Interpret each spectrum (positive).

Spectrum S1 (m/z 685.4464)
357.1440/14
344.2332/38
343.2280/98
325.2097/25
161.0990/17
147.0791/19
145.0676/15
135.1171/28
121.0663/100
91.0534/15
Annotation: Best ion formula, uncertain: C44H61O6+. Another ion of the same compound would help confirm this. Eluted at 229 s.

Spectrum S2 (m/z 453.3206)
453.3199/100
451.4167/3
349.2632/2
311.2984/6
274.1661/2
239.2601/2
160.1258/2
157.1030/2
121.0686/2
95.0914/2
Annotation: No confident formula. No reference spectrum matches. Eluted at 422 s.

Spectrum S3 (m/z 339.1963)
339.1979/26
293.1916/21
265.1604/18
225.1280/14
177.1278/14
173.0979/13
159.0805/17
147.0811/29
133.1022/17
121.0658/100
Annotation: Mass differences fit CH2O2 to 293.1916. Fragment formulas: 293.1916 C21H25O+, 147.0811 C10H11O+. Ion formula C22H27O3+; adduct and structure open. Eluted at 187 s.

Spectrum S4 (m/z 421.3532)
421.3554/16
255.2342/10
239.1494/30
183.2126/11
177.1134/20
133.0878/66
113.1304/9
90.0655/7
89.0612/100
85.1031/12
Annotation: Ion formula C23H49O6+; adduct and structure open. This scan alone may not settle the call. Eluted at 336 s.

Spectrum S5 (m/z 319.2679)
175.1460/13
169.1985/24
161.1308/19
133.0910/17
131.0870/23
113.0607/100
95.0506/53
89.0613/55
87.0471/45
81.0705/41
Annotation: Low-mass fragments fit 113.0607 C6H9O2+, 81.0705 C6H9+. No confident formula. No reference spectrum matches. Eluted at 317 s.

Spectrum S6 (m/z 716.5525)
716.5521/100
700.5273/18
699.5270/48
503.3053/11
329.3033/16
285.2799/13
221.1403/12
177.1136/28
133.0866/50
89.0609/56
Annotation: Mass differences fit NH3 to 699.5270. Fragment formulas: 699.5270 C36H75O12+, 133.0866 C6H13O3+. Ion formula C36H78NO12+; adduct and structure open. Likely class: Organooxygen compounds. (p = 0.95). Eluted at 344 s.

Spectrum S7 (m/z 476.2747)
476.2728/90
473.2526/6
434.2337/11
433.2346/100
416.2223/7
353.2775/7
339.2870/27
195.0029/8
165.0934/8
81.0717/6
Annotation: Peaks explained: 433.2346 C19H39NaO7P+, 339.2870 C19H40NaO3+. Tentatively the lipid LPE 16:0 (C21H44NO7P, [M+Na]+). (p = 0.59). Eluted at 276 s.

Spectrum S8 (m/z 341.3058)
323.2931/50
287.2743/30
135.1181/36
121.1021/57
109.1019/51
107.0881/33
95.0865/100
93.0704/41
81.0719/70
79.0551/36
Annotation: Mass differences fit 3 H2O to 287.2743. Ion C21H41O3+, likely [M+H]+ of C21H40O3; structure open. (p = 0.89). Eluted at 326 s.

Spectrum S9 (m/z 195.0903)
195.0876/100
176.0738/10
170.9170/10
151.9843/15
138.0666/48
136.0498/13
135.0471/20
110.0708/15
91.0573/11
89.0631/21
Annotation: No confident formula. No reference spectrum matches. Eluted at 131 s.

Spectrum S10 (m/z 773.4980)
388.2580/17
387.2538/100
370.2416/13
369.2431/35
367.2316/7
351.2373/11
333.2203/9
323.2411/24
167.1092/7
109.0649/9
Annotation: Best ion formula, uncertain: C48H69O8+. (p = 0.82). Eluted at 213 s.

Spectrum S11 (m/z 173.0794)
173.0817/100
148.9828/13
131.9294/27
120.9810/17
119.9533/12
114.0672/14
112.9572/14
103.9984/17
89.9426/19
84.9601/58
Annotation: Reads as inorganic or metal-containing ion. This scan alone may not settle the call. (p = 0.78). Eluted at 122 s.

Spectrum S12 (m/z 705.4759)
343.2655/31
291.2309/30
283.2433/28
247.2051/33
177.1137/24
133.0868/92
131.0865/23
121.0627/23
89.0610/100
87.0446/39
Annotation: Low-mass fragments fit 133.0868 C6H13O3+, 131.0865 C10H11+, 87.0446 C4H7O2+. Often a marker: 133.0868 (polyethylene glycol unit); isomers are possible. No confident formula. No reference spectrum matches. Eluted at 296 s.

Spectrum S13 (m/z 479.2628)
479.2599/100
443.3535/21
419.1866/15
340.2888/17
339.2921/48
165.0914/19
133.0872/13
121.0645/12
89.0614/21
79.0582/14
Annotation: No confident formula. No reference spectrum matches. Eluted at 280 s.

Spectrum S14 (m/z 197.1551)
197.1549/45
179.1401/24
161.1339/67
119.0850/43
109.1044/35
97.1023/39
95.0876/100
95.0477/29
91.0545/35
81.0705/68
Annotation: Mass differences fit 2 H2O to 161.1339. Ion formula C12H21O2+; adduct and structure open. This scan alone may not settle the call. Eluted at 234 s.

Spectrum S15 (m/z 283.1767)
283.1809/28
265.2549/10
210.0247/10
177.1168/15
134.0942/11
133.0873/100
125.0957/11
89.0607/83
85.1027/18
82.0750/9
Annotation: Ion formula C12H27O7+; adduct and structure open. This scan alone may not settle the call. Eluted at 127 s.

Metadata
Source: Homo sapiens
Instrument: maXis
Study design: Fecal swab extracts from citizen-science participants were profiled by untargeted LC-MS/MS. The design compares people who reported no antibiotic use in the past year with those who used antibiotics recently.
Material: feces (swab extract)
Method: RP C18 LC-MS/MS positive, maXis qTOF
Extract: 90% ethanol
Data set: AMG 500 antibiotics 09222016
Accession: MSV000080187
